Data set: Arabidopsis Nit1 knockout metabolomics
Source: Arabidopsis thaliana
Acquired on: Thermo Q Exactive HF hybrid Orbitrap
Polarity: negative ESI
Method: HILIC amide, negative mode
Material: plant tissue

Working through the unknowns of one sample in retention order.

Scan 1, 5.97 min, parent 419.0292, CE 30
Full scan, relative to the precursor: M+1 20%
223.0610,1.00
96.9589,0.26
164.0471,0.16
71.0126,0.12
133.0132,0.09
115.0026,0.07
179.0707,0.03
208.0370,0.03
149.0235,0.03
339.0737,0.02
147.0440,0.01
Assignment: Ion C15H15O12S-, likely [M-H]- of C15H16O12S; structure open.

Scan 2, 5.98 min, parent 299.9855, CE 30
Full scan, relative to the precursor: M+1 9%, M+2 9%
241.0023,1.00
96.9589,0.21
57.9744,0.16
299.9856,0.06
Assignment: Ion formula probably C7H10NO8S2-. Estimated probability 0.50.
Peak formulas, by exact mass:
- 57.9744 CNS-
- 96.9589 HO4S-
- 241.0023 C6H9O8S- (loss of CHNS)
- 299.9856 C7H10NO8S2- precursor
Ranked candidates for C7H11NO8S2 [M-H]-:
- N#CSC1OC(COS(=O)(=O)O)C(O)C(O)C1O (in silico) (11%)
- something else (89%)

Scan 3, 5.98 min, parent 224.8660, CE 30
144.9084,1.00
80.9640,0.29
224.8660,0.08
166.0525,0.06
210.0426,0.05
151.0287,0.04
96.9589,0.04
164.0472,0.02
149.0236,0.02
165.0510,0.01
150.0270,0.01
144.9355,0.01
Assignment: Reads as inorganic or metal-containing ion. A better scan would help confirm this. Estimated probability 0.78.

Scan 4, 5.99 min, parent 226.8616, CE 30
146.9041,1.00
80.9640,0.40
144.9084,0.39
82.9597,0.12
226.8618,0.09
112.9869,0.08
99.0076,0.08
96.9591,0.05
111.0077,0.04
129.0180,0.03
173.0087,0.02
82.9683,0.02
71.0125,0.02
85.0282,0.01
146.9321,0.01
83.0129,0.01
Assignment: Reads as inorganic or metal-containing ion. Estimated probability 0.80.

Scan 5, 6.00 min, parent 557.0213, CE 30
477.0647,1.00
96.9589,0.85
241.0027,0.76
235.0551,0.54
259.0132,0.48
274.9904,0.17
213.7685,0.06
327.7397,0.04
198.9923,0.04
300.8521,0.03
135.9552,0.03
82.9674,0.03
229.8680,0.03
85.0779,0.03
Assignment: Ion formula probably C17H21N2O13S3-. Estimated probability 0.62.
Peak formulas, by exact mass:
- 96.9589 HO4S-
- 477.0647 C17H21N2O10S2- (loss of SO3)
Ranked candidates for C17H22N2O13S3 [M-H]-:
- COn1cc(CC(=NOS(=O)(=O)O)SC2OC(CO)C(O)C(OS(=O)(=O)O)C2O)c2ccccc21 (in silico) (15%)
- something else (85%)

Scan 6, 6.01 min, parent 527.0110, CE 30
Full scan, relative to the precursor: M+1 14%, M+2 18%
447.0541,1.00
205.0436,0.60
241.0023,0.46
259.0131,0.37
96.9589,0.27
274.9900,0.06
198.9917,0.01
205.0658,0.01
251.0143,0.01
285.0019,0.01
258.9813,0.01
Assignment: Ion formula probably C16H19N2O12S3-. Estimated probability 0.66.
Peak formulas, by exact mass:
- 96.9589 HO4S-
- 447.0541 C16H19N2O9S2- (loss of SO3)
Ranked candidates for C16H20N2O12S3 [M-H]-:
- (N-Sulfoindol-3-yl)methylglucosinolate, O=S(=O)(O)ON=C(Cc1cn(S(=O)(=O)O)c2ccccc12)SC1OC(CO)C(O)C(O)C1O (11%)
- O=S(=O)(O)OCC1OC(SC(Cc2c[nH]c3ccccc23)=NOS(=O)(=O)O)C(O)C(O)C1O (in silico) (4%)
- O=S(=O)(O)ON=C(Cc1c[nH]c2ccccc12)SC1OC(CO)C(OS(=O)(=O)O)C(O)C1O (in silico) (3%)
- something else (82%)

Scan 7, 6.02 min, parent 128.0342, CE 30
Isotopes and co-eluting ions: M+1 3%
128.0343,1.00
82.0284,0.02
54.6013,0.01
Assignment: The ion is C5H6NO3-. A better scan would help confirm this. Estimated probability 0.98.
Peak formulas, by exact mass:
- 82.0284 C4H4NO- (loss of CH2O2)
- 128.0343 C5H6NO3- precursor

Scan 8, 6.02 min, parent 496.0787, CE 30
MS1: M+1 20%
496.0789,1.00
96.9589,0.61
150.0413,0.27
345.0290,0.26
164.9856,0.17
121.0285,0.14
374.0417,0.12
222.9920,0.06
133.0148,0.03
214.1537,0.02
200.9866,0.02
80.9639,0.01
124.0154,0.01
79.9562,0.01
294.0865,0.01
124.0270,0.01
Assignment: Ion formula probably C17H23N2O11S2-. What was isolated is the M+1 isotope of that ion. Estimated probability 0.85.

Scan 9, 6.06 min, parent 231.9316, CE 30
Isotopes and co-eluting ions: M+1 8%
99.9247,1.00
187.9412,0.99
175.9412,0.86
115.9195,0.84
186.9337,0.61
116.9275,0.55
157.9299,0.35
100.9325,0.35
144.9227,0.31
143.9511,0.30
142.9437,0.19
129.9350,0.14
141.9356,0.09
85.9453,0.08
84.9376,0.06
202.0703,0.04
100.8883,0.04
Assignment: Reads as inorganic or metal-containing ion. Estimated probability 0.80.

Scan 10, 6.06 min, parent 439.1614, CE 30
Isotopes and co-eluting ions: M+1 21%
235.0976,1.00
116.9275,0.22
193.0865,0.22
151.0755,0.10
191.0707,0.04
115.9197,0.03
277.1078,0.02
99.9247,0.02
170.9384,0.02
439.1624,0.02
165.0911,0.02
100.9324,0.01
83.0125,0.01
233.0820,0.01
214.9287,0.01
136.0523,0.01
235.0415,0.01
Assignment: Ion C21H27O10-, likely [M-H]- of C21H28O10; structure open. Estimated probability 0.87.
Peak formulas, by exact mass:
- 151.0755 C9H11O2-
- 191.0707 C11H11O3-
- 193.0865 C11H13O3-
- 235.0976 C13H15O4-
- 439.1624 C21H27O10- precursor

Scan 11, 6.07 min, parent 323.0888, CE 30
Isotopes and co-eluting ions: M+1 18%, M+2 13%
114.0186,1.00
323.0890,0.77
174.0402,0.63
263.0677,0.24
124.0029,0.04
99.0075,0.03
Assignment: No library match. Formula candidates: C14H15N2O7- 0.59. Top candidate: [M-H]- of C14H16N2O7. Under C14H15N2O7-: assigned ions: 263.0677 C12H11N2O5-, 174.0402 C6H8NO5-, 114.0186 C4H4NO3-. Precursor loses C2H4O2 to 263.0677.

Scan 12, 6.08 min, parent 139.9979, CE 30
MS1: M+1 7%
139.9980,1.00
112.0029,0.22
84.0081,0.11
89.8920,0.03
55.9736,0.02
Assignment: Ion C5H2NO4-, likely [M-H]- of C5H3NO4; structure open. Estimated probability 0.77.
Peak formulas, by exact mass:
- 84.0081 C3H2NO2- (loss of C2O2)
- 112.0029 C4H2NO3- (loss of CO)
- 139.9980 C5H2NO4- precursor
Ranked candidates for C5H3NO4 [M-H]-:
- 5-hydroxy-3H-furo[2,3-d][1,3]oxazol-2-one, O=c1[nH]c2oc(O)cc2o1 (6%)
- (2,5-dioxopyrrol-3-yl) formate, O=COC1=CC(=O)NC1=O (4%)
- (2,5-dioxopyrrol-1-yl) formate, O=CON1C(=O)C=CC1=O (3%)
- something else (87%)

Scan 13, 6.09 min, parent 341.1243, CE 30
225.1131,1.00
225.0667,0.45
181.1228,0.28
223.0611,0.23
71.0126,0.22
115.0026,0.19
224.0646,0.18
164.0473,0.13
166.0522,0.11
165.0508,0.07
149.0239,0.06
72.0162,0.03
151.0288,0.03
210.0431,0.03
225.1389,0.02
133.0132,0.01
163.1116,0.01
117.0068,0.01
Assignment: Ion C16H21O8-, likely [M-H]- of C16H22O8; structure open. Estimated probability 0.81. The spectrum may be mixed.
Peak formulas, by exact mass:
- 71.0126 C3H3O2-
- 115.0026 C4H3O4-
- 149.0239 C8H5O3- (loss of C8H16O5)
- 181.1228 C11H17O2- (loss of C5H4O6)
- 223.0611 C11H11O5- (loss of C5H10O3)
- 225.1131 C12H17O4- (loss of C4H4O4)

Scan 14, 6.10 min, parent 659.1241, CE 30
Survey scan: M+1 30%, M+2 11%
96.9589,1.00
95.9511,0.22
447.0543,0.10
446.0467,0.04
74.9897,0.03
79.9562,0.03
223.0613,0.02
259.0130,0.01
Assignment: Reads as inorganic or metal-containing ion. Estimated probability 0.80.

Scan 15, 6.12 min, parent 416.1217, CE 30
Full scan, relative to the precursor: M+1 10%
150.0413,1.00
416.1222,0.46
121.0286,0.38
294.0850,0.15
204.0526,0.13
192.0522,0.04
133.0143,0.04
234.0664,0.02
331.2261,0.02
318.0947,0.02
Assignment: Ion C18H18N5O7-, likely [M-H]- of C18H19N5O7; structure open. Estimated probability 0.86.
Peak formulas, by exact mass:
- 121.0286 C7H5O2-
- 150.0413 C5H4N5O-
- 294.0850 C16H12N3O3- (loss of C2H6N2O4)
- 416.1222 C18H18N5O7- precursor

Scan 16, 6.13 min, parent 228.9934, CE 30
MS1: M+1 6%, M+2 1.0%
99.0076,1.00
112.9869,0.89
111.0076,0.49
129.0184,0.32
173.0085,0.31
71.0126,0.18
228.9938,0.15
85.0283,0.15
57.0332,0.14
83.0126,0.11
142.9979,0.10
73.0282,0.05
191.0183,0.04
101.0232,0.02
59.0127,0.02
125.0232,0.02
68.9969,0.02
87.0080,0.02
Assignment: Ion formula probably C6H8ClO7-. What was isolated is the M+2 isotope of that ion. Estimated probability 0.68.

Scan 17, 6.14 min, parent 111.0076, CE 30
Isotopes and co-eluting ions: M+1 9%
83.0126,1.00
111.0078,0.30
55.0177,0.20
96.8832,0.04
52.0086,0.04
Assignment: Ion formula probably C5H3O3-. Estimated probability 0.55.
Peak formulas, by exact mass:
- 55.0177 C3H3O- (loss of C2O2)
- 83.0126 C4H3O2- (loss of CO)
- 111.0078 C5H3O3- precursor
Ranked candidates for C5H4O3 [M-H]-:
- 3-hydroxy-2H-pyran-2-one, O=c1occcc1O (29%)
- something else (71%)

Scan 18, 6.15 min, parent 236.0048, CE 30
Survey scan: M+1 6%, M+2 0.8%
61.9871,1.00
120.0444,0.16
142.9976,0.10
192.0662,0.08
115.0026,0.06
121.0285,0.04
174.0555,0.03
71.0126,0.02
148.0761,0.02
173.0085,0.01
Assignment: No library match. Formula candidates: C6H6NO9- 0.60; C7H10NO4S2- 0.40. Under C6H6NO9-: peaks explained: 142.9976 C5H3O5-, 115.0026 C4H3O4-.

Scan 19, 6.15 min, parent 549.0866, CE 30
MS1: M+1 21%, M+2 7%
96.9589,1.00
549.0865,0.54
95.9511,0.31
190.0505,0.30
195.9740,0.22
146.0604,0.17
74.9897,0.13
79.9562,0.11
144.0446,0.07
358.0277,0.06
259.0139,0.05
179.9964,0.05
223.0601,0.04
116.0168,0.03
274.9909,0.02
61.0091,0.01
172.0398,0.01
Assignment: Ion C20H25N2O12S2-, likely [M-H]- of C20H26N2O12S2; structure open. Estimated probability 0.72.
Peak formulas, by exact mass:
- 74.9897 C2H3OS-
- 96.9589 HO4S-
- 144.0446 C9H6NO-
- 146.0604 C9H8NO-
- 179.9964 C4H6NO5S-
- 190.0505 C10H8NO3-
- 195.9740 C4H6NO4S2-
- 549.0865 C20H25N2O12S2- precursor

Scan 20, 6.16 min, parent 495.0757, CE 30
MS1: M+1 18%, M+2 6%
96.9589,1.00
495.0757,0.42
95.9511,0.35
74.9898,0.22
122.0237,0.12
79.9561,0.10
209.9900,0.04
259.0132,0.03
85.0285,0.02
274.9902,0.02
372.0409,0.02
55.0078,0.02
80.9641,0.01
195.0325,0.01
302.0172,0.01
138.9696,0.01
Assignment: Ion C17H23N2O11S2-, likely [M-H]- of C17H24N2O11S2; structure open. Estimated probability 0.90.
Peak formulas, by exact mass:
- 74.9898 C2H3OS-
- 96.9589 HO4S-
- 122.0237 C6H4NO2-
- 495.0757 C17H23N2O11S2- precursor
Ranked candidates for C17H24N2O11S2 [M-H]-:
- O=C(OCCCCC(=NOS(=O)(=O)O)SC1OC(CO)C(O)C(O)C1O)c1cccnc1 (in silico) (15%)
- something else (85%)

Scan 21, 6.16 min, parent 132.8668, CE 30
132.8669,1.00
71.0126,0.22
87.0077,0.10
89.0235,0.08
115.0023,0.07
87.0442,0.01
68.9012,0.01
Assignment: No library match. No confident formula. The spectrum may be mixed.

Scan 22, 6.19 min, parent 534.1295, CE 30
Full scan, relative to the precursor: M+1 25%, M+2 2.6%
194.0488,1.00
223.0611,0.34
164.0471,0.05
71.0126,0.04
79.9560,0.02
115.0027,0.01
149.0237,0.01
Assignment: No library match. Formula candidates: C21H28NO13S- 0.57. Top candidate: [M-H]- of C21H29NO13S.

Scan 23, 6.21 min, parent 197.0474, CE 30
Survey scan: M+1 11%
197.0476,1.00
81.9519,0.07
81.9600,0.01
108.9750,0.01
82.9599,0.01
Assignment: Reads as inorganic or metal-containing ion. Estimated probability 0.80.

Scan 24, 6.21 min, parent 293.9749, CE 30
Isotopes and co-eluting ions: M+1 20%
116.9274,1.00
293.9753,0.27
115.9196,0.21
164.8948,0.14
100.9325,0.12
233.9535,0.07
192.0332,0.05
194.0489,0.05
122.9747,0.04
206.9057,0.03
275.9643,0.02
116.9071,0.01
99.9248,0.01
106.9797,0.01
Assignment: Reads as inorganic or metal-containing ion. May be an in-source fragment. Estimated probability 0.80.

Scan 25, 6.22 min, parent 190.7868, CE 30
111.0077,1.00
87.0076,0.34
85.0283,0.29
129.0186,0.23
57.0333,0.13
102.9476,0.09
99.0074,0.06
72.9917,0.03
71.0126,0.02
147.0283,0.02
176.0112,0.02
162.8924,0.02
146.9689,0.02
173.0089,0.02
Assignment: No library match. No confident formula.
